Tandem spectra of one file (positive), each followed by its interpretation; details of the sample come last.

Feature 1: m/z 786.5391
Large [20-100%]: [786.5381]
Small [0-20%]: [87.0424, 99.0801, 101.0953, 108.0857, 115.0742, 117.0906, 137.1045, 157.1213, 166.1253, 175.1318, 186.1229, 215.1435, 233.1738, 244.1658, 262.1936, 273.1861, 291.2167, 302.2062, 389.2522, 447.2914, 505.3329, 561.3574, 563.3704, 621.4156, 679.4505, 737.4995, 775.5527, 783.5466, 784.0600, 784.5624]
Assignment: Tentative composition C46H77NO7P+. A better scan would help confirm this. tR 8.3 min.

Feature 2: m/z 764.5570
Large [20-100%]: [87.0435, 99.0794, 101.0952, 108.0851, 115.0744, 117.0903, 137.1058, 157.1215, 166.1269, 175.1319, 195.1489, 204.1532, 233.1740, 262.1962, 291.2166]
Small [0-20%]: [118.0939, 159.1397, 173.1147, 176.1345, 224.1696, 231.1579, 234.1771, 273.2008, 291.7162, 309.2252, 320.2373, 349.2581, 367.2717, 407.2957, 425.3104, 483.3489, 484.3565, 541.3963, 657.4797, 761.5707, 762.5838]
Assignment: Tentatively the lipid PC O-36:6 (C44H78NO7P, [M+H]+). A better scan would help confirm this. (p = 0.66). tR 8.4 min.

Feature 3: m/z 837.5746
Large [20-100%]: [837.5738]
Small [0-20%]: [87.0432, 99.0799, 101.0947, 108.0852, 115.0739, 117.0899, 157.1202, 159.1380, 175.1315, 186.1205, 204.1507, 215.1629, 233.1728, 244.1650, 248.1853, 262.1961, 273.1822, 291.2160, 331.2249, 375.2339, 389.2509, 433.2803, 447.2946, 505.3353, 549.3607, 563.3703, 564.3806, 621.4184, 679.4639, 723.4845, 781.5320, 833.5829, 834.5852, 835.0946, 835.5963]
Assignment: Fragments with one fitting formula: 159.1380 C9H19O2+, 87.0432 C4H7O2+. No formula scored well. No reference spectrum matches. tR 8.4 min.

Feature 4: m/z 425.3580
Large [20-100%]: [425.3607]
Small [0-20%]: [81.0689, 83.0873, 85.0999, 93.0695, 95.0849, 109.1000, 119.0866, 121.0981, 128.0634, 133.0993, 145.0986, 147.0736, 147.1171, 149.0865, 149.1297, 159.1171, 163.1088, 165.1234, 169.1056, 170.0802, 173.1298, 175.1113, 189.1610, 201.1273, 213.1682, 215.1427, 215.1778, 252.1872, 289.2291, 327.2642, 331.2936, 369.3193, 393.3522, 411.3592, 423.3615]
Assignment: Fragments with one fitting formula: 165.1234 C6H17N2O3+, 159.1171 C12H15+, 147.1171 C11H15+, 95.0849 C7H11+, 93.0695 C7H9+. No formula scored well. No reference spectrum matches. tR 8.4 min.

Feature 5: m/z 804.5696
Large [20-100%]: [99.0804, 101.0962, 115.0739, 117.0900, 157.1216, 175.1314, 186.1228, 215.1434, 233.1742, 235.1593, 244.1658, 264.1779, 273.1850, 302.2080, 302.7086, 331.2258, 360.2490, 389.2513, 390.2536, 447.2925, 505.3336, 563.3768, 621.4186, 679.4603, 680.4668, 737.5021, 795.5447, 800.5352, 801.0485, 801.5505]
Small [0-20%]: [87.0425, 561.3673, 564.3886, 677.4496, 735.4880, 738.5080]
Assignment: Fragments with one fitting formula: 101.0962 C6H13O+, 99.0804 C6H11O+. No formula scored well. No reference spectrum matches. tR 8.4 min.

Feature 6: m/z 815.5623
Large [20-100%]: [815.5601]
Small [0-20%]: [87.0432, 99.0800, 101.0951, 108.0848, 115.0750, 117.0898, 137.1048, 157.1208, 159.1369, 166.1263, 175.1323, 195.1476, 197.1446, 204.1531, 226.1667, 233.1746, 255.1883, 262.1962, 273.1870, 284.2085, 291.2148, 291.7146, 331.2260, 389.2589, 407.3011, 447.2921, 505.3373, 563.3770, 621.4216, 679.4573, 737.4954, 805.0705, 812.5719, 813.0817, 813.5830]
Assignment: Fragments with one fitting formula: 115.0750 C6H11O2+, 87.0432 C4H7O2+. No formula scored well. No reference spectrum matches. tR 8.4 min.

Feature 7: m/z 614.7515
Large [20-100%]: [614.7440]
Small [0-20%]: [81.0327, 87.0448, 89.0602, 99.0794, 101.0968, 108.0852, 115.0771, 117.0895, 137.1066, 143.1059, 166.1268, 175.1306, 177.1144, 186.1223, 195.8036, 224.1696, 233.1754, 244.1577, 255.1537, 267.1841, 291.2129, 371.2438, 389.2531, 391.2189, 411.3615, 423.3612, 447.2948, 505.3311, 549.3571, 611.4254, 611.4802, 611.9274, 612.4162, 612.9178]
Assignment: Fragments with one fitting formula: 137.1066 C8H13N2+, 89.0602 C4H9O2+. Possible markers: 89.0602 (polyethylene glycol unit). No formula scored well. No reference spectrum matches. tR 8.5 min.

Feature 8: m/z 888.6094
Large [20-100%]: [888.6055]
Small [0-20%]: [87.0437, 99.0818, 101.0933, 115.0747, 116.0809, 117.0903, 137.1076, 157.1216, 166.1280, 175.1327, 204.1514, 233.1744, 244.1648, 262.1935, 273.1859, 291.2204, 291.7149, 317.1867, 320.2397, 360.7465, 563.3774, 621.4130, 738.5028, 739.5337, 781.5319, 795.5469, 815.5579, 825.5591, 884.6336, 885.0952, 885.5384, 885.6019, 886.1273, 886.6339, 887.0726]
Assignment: Fragments with one fitting formula: 137.1076 C8H13N2+, 87.0437 C4H7O2+. No formula scored well. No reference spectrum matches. tR 8.5 min.

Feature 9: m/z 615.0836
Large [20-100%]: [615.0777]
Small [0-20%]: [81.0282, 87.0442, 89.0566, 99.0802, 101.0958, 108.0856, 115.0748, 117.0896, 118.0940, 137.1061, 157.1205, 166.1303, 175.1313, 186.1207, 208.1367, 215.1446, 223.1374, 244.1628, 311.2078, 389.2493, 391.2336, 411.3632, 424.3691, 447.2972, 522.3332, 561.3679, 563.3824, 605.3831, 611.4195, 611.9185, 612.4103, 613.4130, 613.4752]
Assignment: Fragments with one fitting formula: 101.0958 C6H13O+, 99.0802 C6H11O+, 87.0442 C4H7O2+. No formula scored well. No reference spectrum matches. tR 8.5 min.

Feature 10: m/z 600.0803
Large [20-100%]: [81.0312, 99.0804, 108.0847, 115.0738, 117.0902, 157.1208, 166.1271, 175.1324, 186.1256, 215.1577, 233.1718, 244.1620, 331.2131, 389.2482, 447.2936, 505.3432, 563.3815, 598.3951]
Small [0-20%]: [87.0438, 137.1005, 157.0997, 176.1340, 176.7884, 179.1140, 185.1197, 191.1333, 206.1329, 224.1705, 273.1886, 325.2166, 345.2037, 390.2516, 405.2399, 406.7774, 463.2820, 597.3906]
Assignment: Fragments with one fitting formula: 99.0804 C6H11O+, 87.0438 C4H7O2+. No formula scored well. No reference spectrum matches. tR 8.5 min.

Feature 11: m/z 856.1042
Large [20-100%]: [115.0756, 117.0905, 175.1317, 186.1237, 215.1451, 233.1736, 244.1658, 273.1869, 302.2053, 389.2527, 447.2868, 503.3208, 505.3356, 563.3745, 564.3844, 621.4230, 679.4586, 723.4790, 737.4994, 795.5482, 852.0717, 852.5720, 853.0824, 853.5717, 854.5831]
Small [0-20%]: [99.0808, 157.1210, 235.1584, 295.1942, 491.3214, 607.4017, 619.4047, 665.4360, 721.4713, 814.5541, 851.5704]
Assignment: Fragments with one fitting formula: 115.0756 C6H11O2+, 99.0808 C6H11O+. No formula scored well. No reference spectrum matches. tR 8.5 min.

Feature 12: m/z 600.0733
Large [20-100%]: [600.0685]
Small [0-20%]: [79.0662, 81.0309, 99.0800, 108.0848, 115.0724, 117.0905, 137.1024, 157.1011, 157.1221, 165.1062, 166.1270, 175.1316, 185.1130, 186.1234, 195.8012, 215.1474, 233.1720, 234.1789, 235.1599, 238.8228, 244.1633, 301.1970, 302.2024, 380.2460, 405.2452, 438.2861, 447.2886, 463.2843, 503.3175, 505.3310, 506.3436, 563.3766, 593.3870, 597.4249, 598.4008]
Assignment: Fragments with one fitting formula: 157.1221 C9H17O2+, 157.1011 C12H13+. No formula scored well. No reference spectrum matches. tR 8.5 min.

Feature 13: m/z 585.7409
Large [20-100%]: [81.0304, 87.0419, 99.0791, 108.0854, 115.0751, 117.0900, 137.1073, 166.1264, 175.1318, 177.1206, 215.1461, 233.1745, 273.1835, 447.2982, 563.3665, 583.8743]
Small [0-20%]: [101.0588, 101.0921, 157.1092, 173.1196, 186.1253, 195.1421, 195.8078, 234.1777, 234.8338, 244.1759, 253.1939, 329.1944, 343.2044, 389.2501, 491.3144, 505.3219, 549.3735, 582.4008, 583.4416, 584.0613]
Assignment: Fragments with one fitting formula: 137.1073 C8H13N2+, 115.0751 C6H11O2+. No formula scored well. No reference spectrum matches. tR 8.5 min.

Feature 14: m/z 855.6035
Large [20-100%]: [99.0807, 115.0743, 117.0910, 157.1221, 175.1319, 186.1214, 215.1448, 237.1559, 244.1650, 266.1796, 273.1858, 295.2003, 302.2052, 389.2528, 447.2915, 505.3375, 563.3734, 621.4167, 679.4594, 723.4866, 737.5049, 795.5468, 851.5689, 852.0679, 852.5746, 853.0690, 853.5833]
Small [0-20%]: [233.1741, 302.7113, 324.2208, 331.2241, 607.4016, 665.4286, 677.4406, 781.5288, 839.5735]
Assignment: Fragments with one fitting formula: 157.1221 C9H17O2+, 117.0910 C6H13O2+, 99.0807 C6H11O+. No formula scored well. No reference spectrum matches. tR 8.5 min.

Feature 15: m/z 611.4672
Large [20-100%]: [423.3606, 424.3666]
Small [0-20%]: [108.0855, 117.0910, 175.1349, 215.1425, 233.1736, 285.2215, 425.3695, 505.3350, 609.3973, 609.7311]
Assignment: Tentative composition C39H63O5+. A better scan would help confirm this. (p = 0.82). tR 8.5 min.

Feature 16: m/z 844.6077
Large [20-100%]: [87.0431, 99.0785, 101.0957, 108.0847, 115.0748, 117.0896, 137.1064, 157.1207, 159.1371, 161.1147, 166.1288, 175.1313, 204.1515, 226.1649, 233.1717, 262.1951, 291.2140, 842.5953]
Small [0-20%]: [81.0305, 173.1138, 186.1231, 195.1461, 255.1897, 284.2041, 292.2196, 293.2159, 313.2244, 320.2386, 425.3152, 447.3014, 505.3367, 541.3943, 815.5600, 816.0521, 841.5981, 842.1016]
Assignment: Fragments with one fitting formula: 137.1064 C8H13N2+. No formula scored well. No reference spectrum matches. tR 8.6 min.
